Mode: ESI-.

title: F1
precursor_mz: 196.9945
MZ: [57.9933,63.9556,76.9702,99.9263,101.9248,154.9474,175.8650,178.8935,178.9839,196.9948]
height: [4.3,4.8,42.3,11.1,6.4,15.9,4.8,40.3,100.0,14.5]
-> Likely inorganic or metal-containing ion. Confidence 0.80. It comes off at 16.8 min. CE 77.

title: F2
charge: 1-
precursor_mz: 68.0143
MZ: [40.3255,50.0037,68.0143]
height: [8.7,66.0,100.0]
ion: [null,"C3N-","C3H2NO- precursor"]
-> Ion C3H2NO-, likely [M-H]- of C3H3NO; structure open. A better scan would help confirm this. Confidence 0.85. It comes off at 16.9 min. CE 77.

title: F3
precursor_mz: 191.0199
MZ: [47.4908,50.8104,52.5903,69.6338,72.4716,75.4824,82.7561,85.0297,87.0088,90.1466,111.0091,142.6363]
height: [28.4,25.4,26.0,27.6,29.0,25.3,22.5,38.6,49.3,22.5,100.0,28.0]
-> Tentatively Citric acid, O=C(O)CC(O)(CC(=O)O)C(=O)O (C6H8O7, [M-H]-). Much of the strong signal is not assigned to this ion. It comes off at 16.9 min. CE 77.

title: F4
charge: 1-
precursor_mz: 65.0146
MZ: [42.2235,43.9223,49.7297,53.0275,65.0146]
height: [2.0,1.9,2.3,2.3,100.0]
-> The ion is C3HN2-. A better scan would help confirm this. It comes off at 16.9 min. CE 77.

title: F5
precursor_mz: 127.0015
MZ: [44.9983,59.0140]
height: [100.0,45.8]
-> Probably not a sample metabolite as such: salt cluster ion, C3H4O4Na-. Confidence 0.97. It comes off at 16.9 min. CE 77.

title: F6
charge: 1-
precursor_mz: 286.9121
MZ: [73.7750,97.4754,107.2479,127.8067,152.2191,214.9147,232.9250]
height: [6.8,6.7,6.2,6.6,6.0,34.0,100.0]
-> Likely inorganic or metal-containing ion. A better scan would help confirm this. Confidence 0.78. It comes off at 16.8 min. CE 77.

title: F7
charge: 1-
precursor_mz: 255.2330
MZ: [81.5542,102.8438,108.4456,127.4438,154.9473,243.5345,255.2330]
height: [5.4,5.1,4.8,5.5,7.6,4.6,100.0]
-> The ion is C16H31O2-. A better scan would help confirm this. It comes off at 16.9 min. CE 77.

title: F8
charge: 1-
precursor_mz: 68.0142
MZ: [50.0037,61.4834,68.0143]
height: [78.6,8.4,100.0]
ion: ["C3N-",null,"C3H2NO- precursor"]
-> Ion C3H2NO-, likely [M-H]- of C3H3NO; structure open. A better scan would help confirm this. Confidence 0.84. It comes off at 16.8 min. CE 77.

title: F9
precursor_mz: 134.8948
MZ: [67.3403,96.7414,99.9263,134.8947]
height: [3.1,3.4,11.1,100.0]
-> Likely inorganic or metal-containing ion. A better scan would help confirm this. Confidence 0.78. It comes off at 16.8 min. CE 77.

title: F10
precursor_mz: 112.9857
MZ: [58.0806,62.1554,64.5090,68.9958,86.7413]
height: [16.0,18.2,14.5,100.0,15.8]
ion: [null,null,null,"CF3-",null]
-> Ion C2F3O2-, likely [M-H]- of C2HF3O2; structure open. Confidence 0.98. It comes off at 16.9 min. CE 77.
Possible structures for C2HF3O2 [M-H]- (probability): Trifluoroacetic acid, O=C(O)C(F)(F)F, p=0.30; 2,2-difluoro-2-hydroxyacetyl fluoride, O=C(F)C(O)(F)F, p=0.05; something else, p=0.65

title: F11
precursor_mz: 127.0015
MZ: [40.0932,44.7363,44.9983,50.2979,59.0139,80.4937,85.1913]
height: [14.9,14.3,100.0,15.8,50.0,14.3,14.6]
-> Probably not a sample metabolite as such: salt cluster ion, C3H4O4Na-. Confidence 0.97. It comes off at 16.8 min. CE 77.

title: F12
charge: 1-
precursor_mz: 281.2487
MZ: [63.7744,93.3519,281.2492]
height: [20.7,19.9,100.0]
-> The ion is C18H33O2-. A better scan would help confirm this. It comes off at 16.8 min. CE 77.

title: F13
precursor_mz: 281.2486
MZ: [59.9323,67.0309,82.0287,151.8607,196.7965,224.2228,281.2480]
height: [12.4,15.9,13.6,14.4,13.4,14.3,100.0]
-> Ion formula probably C18H33O2-. It comes off at 16.9 min. CE 77.

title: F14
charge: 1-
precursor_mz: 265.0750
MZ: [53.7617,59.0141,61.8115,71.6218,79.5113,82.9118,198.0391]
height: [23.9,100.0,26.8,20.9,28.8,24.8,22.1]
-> The ion is C10H17O6S-. A better scan would help confirm this. Much of the strong signal is not assigned to this ion. It comes off at 16.8 min. CE 77.

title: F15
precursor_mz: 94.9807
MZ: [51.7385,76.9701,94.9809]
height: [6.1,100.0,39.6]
ion: [null,"CHO2S-","CH3O3S- precursor"]
-> The ion is CH3O3S-. A better scan would help confirm this. Confidence 0.93. It comes off at 16.8 min. CE 77.
Possible structures for CH4O3S [M-H]- (probability): C=S(=O)(O)O, p=0.11; Methanesulfonic acid, CS(=O)(=O)O, p=0.06; hydroxymethanesulfinic acid, O=S(O)CO, p=0.03; something else, p=0.80

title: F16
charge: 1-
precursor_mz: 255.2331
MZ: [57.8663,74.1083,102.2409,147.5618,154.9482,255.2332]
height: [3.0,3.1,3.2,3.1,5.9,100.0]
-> The ion is C16H31O2-. A better scan would help confirm this. It comes off at 16.8 min. CE 77.

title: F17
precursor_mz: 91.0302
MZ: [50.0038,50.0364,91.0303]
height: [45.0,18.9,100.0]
ion: ["C3N-",null,"C5H3N2- precursor"]
-> Ion C5H3N2-, likely [M-H]- of C5H4N2; structure open. Confidence 0.88. It comes off at 16.8 min. CE 77.
Possible structures for C5H4N2 [M-H]- (probability): Pyrrole-2-carbonitrile, N#Cc1ccc[nH]1, p=0.13; 1H-pyrrole-3-carbonitrile, N#Cc1cc[nH]c1, p=0.04; something else, p=0.83

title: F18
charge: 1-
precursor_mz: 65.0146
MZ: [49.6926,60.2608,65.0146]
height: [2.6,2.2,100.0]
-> Ion formula probably C3HN2-. A better scan would help confirm this. It comes off at 16.8 min. CE 77.

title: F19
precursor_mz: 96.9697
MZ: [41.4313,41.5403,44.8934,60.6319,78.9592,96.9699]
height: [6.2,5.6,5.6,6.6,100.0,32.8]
ion: [null,null,null,null,"CClO2-","CH2ClO3- precursor"]
-> Ion formula probably CH2ClO3-. A better scan would help confirm this. Confidence 0.87. It comes off at 16.8 min. CE 77.
Possible structures for CH3ClO3 [M-H]- (probability): chloromethanetriol, OC(O)(O)Cl, p=0.21; something else, p=0.79

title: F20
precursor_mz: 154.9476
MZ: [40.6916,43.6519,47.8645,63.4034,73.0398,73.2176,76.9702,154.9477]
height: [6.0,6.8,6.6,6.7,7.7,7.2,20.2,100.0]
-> The ion is C2H3O4S2-. A better scan would help confirm this. The spectrum may be mixed. It comes off at 16.9 min. CE 77.

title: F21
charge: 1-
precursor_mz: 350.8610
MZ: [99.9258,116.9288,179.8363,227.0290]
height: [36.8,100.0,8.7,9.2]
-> Likely inorganic or metal-containing ion. Confidence 0.65. It comes off at 16.9 min. CE 77.

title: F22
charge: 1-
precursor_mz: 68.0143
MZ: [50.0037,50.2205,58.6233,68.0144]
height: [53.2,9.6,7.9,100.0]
ion: ["C3N-",null,null,"C3H2NO- precursor"]
-> Ion C3H2NO-, likely [M-H]- of C3H3NO; structure open. A better scan would help confirm this. Confidence 0.83. It comes off at 16.9 min. CE 77.

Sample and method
Organism: Escherichia coli
Mass spectrometer: Thermo Orbitrap Exploris 240
Sample: material: bacterial cell pellet; time: 2 h; strain: clinical isolate; treatment: untreated growth control; timepoint: 2h; sample source: E coli bacteria medium supernatant
Data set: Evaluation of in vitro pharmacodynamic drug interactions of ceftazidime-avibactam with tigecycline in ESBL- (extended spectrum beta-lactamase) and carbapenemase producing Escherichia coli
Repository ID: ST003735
